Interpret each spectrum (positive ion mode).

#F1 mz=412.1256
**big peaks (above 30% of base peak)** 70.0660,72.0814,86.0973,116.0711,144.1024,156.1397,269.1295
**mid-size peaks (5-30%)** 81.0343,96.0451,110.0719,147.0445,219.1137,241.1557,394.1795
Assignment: Low-mass fragments fit 144.1024 C7H14NO2+, 116.0711 C5H10NO2+, 110.0719 C5H8N3+, 96.0451 C5H6NO+, 86.0973 C5H12N+, 81.0343 C5H5O+, 72.0814 C4H10N+, 70.0660 C4H8N+. RT = 8.4 min

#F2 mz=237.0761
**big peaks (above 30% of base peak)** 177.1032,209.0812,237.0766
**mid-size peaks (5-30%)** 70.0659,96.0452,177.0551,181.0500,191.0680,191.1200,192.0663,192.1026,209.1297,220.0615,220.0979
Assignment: Precursor loses CO to 209.0812, C2H4O2 to 177.0551. Low-mass fragments fit 96.0452 C5H6NO+, 70.0659 C4H8N+. RT = 8.4 min

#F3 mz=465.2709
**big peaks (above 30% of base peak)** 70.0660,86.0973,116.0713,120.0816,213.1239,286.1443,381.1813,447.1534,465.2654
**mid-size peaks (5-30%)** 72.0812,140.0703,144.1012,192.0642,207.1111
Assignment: Low-mass fragments fit 120.0816 C8H10N+, 116.0713 C5H10NO2+, 86.0973 C5H12N+, 72.0812 C4H10N+, 70.0660 C4H8N+. RT = 8.4 min

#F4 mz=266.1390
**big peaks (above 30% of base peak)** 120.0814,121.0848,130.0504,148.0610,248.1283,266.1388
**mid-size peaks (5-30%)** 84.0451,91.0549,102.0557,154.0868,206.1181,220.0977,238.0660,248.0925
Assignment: Best ion formula, uncertain: C14H20NO4+. RT = 8.3 min.
Peaks:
- 266.1388: C14H20NO4+ precursor
- 248.1283: C14H18NO3+
- 220.0977: C12H14NO3+
- 206.1181: C12H16NO2+
- 154.0868: C8H12NO2+
- 148.0610: C5H10NO4+
- 130.0504: C5H8NO3+
- 120.0814: C8H10N+
- 102.0557: C4H8NO2+
- 91.0549: C7H7+
- 84.0451: C4H6NO+

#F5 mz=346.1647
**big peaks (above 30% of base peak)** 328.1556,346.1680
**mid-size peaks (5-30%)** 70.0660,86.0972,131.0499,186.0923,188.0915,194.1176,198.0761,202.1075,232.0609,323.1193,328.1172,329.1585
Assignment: C19H24NO5+; most likely C19H23NO5 as [M+H]+. No structure assigned. RT = 8.4 min.
Peaks:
- 346.1680: C19H24NO5+ precursor
- 328.1556: C19H22NO4+
- 232.0609: C12H10NO4+
- 202.1075: C9H16NO4+
- 198.0761: C9H12NO4+
- 194.1176: C11H16NO2+
- 186.0923: C12H12NO+
- 131.0499: C9H7O+
- 86.0972: C5H12N+
- 70.0660: C4H8N+

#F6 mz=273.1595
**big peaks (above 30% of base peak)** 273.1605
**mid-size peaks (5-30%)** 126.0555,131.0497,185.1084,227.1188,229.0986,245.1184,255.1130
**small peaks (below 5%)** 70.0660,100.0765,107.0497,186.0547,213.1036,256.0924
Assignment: Reads as metal adduct ion. RT = 8.4 min

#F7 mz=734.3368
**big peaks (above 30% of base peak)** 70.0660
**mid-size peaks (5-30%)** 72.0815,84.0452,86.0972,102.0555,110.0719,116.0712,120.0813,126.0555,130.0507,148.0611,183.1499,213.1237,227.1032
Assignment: Low-mass fragments fit 148.0611 C5H10NO4+, 130.0507 C5H8NO3+, 126.0555 C6H8NO2+, 120.0813 C8H10N+, 116.0712 C5H10NO2+, 110.0719 C5H8N3+, 102.0555 C4H8NO2+, 86.0972 C5H12N+, 84.0452 C4H6NO+, 72.0815 C4H10N+, 70.0660 C4H8N+. RT = 8.3 min

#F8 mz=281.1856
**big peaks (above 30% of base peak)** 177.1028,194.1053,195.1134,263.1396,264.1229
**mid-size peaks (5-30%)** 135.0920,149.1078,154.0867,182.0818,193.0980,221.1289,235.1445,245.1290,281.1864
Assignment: Low-mass fragments fit 154.0867 C8H12NO2+, 149.1078 C9H13N2+, 135.0920 C8H11N2+. RT = 8.4 min

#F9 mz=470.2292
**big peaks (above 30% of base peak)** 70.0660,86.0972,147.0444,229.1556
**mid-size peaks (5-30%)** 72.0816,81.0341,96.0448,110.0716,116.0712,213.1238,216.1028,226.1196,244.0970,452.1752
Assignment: Low-mass fragments fit 116.0712 C5H10NO2+, 110.0716 C5H8N3+, 96.0448 C5H6NO+, 86.0972 C5H12N+, 81.0341 C5H5O+, 72.0816 C4H10N+, 70.0660 C4H8N+. Candidate ion formulas, none certain: C25H32N3O6+ (91% of fragment height). RT = 8.3 min

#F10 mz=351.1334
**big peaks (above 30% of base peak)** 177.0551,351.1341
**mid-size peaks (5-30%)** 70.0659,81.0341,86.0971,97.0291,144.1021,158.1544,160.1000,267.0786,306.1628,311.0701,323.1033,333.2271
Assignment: Best ion formula, uncertain: C20H19N2O4+. RT = 8.4 min.
Peaks:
- 351.1341: C20H19N2O4+ precursor
- 323.1033: C18H15N2O4+
- 267.0786: C15H11N2O3+
- 177.0551: C10H9O3+
- 160.1000: C10H12N2+•
- 97.0291: C5H5O2+
- 81.0341: C5H5O+
- 70.0659: C4H8N+

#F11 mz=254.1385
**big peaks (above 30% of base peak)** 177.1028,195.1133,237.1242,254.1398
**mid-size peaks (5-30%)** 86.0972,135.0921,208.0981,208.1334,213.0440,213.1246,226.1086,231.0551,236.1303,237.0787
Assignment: C13H20NO4+; most likely C13H19NO4 as [M+H]+. No structure assigned. Much of the strong signal is not assigned to this ion. RT = 8.4 min

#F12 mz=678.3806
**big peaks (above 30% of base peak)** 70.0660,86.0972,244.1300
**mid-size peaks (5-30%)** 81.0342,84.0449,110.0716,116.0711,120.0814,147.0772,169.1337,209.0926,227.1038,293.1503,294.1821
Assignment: Low-mass fragments fit 147.0772 C5H11N2O3+, 120.0814 C8H10N+, 116.0711 C5H10NO2+, 110.0716 C5H8N3+, 86.0972 C5H12N+, 84.0449 C4H6NO+, 81.0342 C5H5O+, 70.0660 C4H8N+. RT = 8.4 min

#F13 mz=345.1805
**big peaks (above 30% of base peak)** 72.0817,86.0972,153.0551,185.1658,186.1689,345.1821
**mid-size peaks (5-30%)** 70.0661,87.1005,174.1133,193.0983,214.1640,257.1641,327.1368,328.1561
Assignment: C19H25N2O4+; most likely C19H24N2O4 as [M+H]+. No structure assigned. RT = 8.3 min.
Peaks:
- 345.1821: C19H25N2O4+ precursor
- 328.1561: C19H22NO4+
- 193.0983: C10H13N2O2+
- 174.1133: C8H16NO3+
- 153.0551: C8H9O3+
- 86.0972: C5H12N+
- 72.0817: C4H10N+
- 70.0661: C4H8N+

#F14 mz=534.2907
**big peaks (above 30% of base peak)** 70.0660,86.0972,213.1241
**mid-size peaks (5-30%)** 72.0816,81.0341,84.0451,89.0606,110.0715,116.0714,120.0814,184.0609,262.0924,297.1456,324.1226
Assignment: Best ion formula, uncertain: C26H40N5O7+. RT = 8.3 min.
Peaks:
- 324.1226: C16H20O7+•
- 297.1456: C14H21N2O5+
- 262.0924: C10H16NO7+
- 213.1241: C10H17N2O3+
- 184.0609: C8H10NO4+
- 120.0814: C8H10N+
- 116.0714: C5H10NO2+
- 110.0715: C5H8N3+
- 86.0972: C5H12N+
- 84.0451: C4H6NO+
- 81.0341: C5H5O+
- 72.0816: C4H10N+
- 70.0660: C4H8N+

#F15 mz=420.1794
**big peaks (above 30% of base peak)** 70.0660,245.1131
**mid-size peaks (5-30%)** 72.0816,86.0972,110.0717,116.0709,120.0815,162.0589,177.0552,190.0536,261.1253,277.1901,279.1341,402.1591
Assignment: Low-mass fragments fit 120.0815 C8H10N+, 116.0709 C5H10NO2+, 110.0717 C5H8N3+, 86.0972 C5H12N+, 72.0816 C4H10N+, 70.0660 C4H8N+. RT = 8.3 min

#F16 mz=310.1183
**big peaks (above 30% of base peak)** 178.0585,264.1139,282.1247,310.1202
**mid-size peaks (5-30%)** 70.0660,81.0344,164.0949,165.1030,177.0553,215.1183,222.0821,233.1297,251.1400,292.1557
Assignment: Likely calcium adduct ion: CaC11H23N2O4Na+. RT = 8.4 min

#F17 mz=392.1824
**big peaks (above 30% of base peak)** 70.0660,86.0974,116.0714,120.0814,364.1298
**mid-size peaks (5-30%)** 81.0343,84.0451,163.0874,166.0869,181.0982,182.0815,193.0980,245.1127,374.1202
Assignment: Low-mass fragments fit 120.0814 C8H10N+, 116.0714 C5H10NO2+, 86.0974 C5H12N+, 84.0451 C4H6NO+, 81.0343 C5H5O+, 70.0660 C4H8N+. RT = 8.3 min

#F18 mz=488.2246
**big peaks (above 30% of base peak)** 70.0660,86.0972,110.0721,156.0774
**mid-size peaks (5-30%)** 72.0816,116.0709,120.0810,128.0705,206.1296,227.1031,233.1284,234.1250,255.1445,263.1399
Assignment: Best ion formula, uncertain: C22H30N7O6+. This spectrum alone may not be enough to confirm it. RT = 8.3 min.
Peaks:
- 263.1399: C14H19N2O3+
- 234.1250: C12H16N3O2+
- 227.1031: C10H15N2O4+
- 206.1296: C11H16N3O+
- 156.0774: C6H10N3O2+
- 128.0705: C6H10NO2+
- 120.0810: C8H10N+
- 116.0709: C5H10NO2+
- 110.0721: C5H8N3+
- 86.0972: C5H12N+
- 72.0816: C4H10N+
- 70.0660: C4H8N+

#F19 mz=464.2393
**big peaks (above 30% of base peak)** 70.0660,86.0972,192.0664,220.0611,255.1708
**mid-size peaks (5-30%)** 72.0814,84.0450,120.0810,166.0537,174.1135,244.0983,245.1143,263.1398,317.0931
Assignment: Low-mass fragments fit 174.1135 C8H16NO3+, 120.0810 C8H10N+, 86.0972 C5H12N+, 84.0450 C4H6NO+, 72.0814 C4H10N+, 70.0660 C4H8N+. Candidate ion formulas, none certain: C23H34N3O7+ (89% of fragment height). RT = 8.4 min

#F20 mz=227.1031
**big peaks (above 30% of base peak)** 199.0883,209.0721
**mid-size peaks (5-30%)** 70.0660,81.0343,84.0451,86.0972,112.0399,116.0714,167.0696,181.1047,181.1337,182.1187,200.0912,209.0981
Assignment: Best ion formula, uncertain: C10H15N2O4+. This spectrum alone may not be enough to confirm it. RT = 8.3 min

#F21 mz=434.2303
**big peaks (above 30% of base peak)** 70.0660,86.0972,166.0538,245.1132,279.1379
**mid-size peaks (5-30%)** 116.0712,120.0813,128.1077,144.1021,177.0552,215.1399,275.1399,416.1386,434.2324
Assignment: Best ion formula, uncertain: C22H32N3O6+. A better scan would help confirm this. RT = 8.4 min.
Peaks:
- 434.2324: C22H32N3O6+ precursor
- 275.1399: C15H19N2O3+
- 215.1399: C10H19N2O3+
- 177.0552: C10H9O3+
- 166.0538: C11H6N2+•
- 144.1021: C7H14NO2+
- 128.1077: C7H14NO+
- 120.0813: C8H10N+
- 116.0712: C5H10NO2+
- 86.0972: C5H12N+
- 70.0660: C4H8N+

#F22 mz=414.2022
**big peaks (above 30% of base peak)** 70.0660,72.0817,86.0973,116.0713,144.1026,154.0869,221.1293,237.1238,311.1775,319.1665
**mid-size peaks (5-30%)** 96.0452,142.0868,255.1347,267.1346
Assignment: Candidate ion formulas, none certain: C22H28N3O5+ (93% of fragment height). Top candidate: [M+H]+ of C22H27N3O5. If C22H28N3O5+: fragments: 319.1665 C17H23N2O4+, 311.1775 C19H23N2O2+, 267.1346 C13H19N2O4+, 255.1347 C12H19N2O4+, 237.1238 C12H17N2O3+, 221.1293 C12H17N2O2+, 154.0869 C8H12NO2+, 144.1026 C7H14NO2+, 142.0868 C7H12NO2+, 116.0713 C5H10NO2+, 96.0452 C5H6NO+, 86.0973 C5H12N+, 72.0817 C4H10N+, 70.0660 C4H8N+. RT = 8.4 min

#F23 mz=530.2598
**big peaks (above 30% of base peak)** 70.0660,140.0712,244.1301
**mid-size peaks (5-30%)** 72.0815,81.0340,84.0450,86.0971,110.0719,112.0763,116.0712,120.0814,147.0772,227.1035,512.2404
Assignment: Low-mass fragments fit 147.0772 C5H11N2O3+, 140.0712 C7H10NO2+, 120.0814 C8H10N+, 116.0712 C5H10NO2+, 112.0763 C6H10NO+, 110.0719 C5H8N3+, 86.0971 C5H12N+, 84.0450 C4H6NO+, 81.0340 C5H5O+, 72.0815 C4H10N+, 70.0660 C4H8N+. RT = 8.3 min

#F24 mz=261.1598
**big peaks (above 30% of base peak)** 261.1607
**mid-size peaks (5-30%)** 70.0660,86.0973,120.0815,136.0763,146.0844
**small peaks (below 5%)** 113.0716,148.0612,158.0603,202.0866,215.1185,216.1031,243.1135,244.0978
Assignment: Best ion formula, uncertain: C15H21N2O2+. RT = 8.4 min.
Peaks:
- 261.1607: C15H21N2O2+ precursor
- 216.1031: C13H14NO2+
- 215.1185: C13H15N2O+
- 202.0866: C12H12NO2+
- 158.0603: C10H8NO+
- 146.0844: C9H10N2+•
- 136.0763: C8H10NO+
- 120.0815: C8H10N+
- 113.0716: C5H9N2O+
- 86.0973: C5H12N+
- 70.0660: C4H8N+

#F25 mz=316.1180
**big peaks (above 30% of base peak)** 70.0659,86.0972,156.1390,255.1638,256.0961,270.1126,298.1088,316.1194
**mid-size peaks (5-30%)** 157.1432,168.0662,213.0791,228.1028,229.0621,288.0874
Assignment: Best ion formula, uncertain: C17H18NO5+. RT = 8.4 min

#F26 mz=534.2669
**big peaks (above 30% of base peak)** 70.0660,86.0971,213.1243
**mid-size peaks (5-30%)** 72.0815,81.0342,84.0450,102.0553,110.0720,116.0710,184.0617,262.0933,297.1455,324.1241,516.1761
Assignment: Low-mass fragments fit 116.0710 C5H10NO2+, 110.0720 C5H8N3+, 102.0553 C4H8NO2+, 86.0971 C5H12N+, 84.0450 C4H6NO+, 81.0342 C5H5O+, 72.0815 C4H10N+, 70.0660 C4H8N+. RT = 8.3 min

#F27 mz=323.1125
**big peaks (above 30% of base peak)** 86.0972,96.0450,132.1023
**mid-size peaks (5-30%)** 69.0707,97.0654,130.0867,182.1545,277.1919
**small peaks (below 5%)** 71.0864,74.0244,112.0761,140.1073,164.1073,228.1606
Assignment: Low-mass fragments fit 132.1023 C6H14NO2+, 130.0867 C6H12NO2+, 97.0654 C6H9O+, 96.0450 C5H6NO+, 86.0972 C5H12N+, 69.0707 C5H9+. RT = 8.4 min

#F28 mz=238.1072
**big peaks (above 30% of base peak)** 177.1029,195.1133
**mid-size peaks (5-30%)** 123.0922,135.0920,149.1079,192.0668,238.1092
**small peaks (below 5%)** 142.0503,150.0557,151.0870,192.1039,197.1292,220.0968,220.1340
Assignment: Best ion formula, uncertain: C12H16NO4+. A better scan would help confirm this. Much of the strong signal is not assigned to this ion. RT = 8.3 min

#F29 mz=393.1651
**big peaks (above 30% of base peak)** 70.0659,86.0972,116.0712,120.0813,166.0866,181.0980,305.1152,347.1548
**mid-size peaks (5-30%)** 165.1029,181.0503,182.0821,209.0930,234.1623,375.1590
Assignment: Best ion formula, uncertain: C19H25N2O7+. RT = 8.4 min.
Peaks:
- 305.1152: C15H17N2O5+
- 234.1623: C15H22O2+•
- 209.0930: C10H13N2O3+
- 182.0821: C9H12NO3+
- 181.0980: C9H13N2O2+
- 181.0503: C9H9O4+
- 166.0866: C9H12NO2+
- 165.1029: C9H13N2O+
- 120.0813: C8H10N+
- 116.0712: C5H10NO2+
- 86.0972: C5H12N+
- 70.0659: C4H8N+

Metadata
Source given for the study: cereal vinegar sediment (food)
Acquired on: Q Exactive HF-X
Sample metadata: material: cereal vinegar sediment; method: positive mode, HSS T3, Q Exactive HF-X; extract: 80% methanol
Project: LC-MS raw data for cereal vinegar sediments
Tags: cereal vinegar sediment, LC-MS
MassIVE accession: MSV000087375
